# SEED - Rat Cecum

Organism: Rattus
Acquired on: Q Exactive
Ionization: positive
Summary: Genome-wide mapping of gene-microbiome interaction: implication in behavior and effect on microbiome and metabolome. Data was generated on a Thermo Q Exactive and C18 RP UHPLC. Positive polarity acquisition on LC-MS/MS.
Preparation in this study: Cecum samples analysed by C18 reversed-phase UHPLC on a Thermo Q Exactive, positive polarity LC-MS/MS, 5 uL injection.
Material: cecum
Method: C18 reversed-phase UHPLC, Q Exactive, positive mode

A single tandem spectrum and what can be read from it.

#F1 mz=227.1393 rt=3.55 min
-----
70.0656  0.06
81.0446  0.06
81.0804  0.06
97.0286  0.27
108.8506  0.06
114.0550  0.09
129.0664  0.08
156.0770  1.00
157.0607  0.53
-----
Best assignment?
Ion formula C11H19N2O3+; adduct and structure open. This scan alone may not settle the call.
